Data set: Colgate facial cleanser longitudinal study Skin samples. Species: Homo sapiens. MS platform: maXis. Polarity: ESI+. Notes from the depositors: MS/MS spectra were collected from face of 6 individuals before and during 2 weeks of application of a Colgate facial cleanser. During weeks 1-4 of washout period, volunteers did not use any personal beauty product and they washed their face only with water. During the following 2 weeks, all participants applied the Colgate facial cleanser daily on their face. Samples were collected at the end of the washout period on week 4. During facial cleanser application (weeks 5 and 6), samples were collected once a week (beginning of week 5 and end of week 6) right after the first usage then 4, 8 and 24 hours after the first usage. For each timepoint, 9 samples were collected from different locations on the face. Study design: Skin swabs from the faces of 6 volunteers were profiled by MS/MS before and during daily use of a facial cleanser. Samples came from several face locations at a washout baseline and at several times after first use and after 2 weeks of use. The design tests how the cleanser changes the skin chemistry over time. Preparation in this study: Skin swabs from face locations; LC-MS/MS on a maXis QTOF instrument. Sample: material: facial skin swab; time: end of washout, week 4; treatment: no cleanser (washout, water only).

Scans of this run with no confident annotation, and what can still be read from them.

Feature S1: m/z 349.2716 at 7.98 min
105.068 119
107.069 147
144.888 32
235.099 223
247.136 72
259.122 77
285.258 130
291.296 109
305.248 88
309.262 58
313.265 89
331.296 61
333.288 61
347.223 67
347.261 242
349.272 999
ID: Tentative composition C22H37O3+. A better scan would help confirm this.

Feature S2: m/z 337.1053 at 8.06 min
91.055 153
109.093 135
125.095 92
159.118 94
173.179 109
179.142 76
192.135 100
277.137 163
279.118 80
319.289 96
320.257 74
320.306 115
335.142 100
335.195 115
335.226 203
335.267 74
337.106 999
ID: Tentative composition C18H18NaO5+. A better scan would help confirm this.

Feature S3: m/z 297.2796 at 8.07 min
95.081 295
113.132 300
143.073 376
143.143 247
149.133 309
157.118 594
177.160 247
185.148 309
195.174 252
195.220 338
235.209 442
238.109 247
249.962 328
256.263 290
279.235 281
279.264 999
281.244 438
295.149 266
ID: Tentative composition C19H37O2+. Much of the strong signal is not assigned to this ion.

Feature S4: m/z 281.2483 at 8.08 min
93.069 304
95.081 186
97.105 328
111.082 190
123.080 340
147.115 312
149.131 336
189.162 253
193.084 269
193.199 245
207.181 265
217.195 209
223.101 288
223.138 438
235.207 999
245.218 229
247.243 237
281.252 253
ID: Ion formula C18H33O2+; adduct and structure open. A better scan would help confirm this. Much of the strong signal is not assigned to this ion.

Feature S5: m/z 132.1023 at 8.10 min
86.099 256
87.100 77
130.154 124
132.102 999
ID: Ion formula C6H14NO2+; adduct and structure open.

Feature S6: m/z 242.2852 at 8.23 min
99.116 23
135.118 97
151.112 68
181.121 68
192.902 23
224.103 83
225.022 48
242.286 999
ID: Small ions: 99.116 C7H15+. Formula: undetermined. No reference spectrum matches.

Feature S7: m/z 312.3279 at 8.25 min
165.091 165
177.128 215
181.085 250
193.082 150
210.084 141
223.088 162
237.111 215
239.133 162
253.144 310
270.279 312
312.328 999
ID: Tentative composition C20H42NO+. A better scan would help confirm this.

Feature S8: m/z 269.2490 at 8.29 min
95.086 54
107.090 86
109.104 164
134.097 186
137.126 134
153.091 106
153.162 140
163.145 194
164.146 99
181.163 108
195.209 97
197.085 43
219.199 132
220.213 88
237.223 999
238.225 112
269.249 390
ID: Tentative composition C17H33O2+. A better scan would help confirm this.

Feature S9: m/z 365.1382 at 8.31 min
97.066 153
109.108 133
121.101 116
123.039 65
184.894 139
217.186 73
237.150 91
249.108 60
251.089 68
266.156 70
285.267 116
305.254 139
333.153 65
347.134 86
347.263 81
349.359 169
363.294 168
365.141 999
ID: Small ions: 121.101 C9H13+. Formula: undetermined. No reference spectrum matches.

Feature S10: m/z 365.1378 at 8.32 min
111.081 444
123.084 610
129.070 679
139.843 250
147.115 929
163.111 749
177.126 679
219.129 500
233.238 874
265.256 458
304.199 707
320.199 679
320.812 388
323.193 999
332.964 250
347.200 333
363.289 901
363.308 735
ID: Tentative composition C20H22NaO5+. A better scan would help confirm this.

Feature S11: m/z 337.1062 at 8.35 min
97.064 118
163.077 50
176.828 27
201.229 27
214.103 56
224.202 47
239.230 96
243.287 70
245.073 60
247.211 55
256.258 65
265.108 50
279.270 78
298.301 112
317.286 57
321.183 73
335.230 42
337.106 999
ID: Tentative composition C18H18NaO5+. A better scan would help confirm this.

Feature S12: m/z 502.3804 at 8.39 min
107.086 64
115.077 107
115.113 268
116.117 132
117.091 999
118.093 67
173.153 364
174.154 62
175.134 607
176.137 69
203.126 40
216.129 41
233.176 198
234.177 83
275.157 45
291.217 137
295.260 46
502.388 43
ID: Small ions: 115.113 C7H15O+, 107.086 C8H11+. Formula: undetermined. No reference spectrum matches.

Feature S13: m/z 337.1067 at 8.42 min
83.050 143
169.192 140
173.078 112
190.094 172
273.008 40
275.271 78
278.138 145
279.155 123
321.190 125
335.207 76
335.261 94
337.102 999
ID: Tentative composition C18H18NaO5+. A better scan would help confirm this.

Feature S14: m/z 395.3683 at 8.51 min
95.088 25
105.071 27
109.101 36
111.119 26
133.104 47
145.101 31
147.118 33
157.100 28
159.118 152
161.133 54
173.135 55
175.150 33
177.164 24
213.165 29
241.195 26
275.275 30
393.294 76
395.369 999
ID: Tentative composition C29H47+. A better scan would help confirm this.
Peak formulas, by exact mass: 109.101 = C8H13+; 145.101 = C11H13+; 157.100 = C12H13+; 159.118 = C12H15+; 161.133 = C12H17+; 177.164 = C13H21+; 213.165 = C16H21+; 241.195 = C18H25+; 275.275 = C20H35+; 395.369 = C29H47+ (precursor)

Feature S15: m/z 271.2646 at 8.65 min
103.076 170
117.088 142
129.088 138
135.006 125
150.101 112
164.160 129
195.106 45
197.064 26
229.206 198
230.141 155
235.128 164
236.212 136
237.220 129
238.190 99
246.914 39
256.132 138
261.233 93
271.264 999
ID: Tentative composition C17H35O2+. A better scan would help confirm this.

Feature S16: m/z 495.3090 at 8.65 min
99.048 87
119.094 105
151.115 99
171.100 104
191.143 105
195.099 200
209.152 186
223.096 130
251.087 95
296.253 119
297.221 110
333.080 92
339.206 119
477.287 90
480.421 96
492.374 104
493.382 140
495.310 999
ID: Tentative composition C24H48O8P+. A better scan would help confirm this.

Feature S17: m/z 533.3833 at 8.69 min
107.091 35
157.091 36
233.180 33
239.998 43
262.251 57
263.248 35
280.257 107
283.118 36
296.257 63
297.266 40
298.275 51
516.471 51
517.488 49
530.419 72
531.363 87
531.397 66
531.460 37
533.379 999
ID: Formula: undetermined. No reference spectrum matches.

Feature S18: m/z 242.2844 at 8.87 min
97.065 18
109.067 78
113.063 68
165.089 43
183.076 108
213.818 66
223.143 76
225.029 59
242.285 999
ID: Tentative composition C16H36N+.

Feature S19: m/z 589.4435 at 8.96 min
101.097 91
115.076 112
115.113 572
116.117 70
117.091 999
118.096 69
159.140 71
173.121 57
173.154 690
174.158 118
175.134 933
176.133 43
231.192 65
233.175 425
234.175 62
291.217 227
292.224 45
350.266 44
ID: Small ions: 115.113 C7H15O+, 115.076 C6H11O2+, 101.097 C6H13O+. Formula: undetermined. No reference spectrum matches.

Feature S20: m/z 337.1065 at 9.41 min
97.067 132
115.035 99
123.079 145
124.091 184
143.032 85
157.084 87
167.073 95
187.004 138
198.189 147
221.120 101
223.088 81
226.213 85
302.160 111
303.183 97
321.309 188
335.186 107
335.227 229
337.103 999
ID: Tentative composition C18H18NaO5+. A better scan would help confirm this.

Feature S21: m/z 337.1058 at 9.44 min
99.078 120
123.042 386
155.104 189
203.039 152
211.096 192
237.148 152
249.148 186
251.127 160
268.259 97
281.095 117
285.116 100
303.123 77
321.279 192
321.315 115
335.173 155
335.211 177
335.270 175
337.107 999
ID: Tentative composition C18H18NaO5+. A better scan would help confirm this.

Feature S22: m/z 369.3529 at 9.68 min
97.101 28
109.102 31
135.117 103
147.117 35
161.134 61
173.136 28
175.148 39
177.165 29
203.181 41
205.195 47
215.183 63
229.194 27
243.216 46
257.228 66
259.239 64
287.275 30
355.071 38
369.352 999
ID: Tentative composition C27H45+.

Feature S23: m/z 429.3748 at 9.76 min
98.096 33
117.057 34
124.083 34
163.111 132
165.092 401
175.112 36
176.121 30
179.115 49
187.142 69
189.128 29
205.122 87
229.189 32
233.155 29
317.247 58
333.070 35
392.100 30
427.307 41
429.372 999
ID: Ion formula C29H49O2+; adduct and structure open. A better scan would help confirm this.

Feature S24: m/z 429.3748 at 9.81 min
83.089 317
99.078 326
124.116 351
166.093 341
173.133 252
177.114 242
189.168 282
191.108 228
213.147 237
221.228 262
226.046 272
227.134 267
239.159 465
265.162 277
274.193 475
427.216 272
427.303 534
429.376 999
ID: Tentative composition C29H49O2+. A better scan would help confirm this. Much of the strong signal is not assigned to this ion.
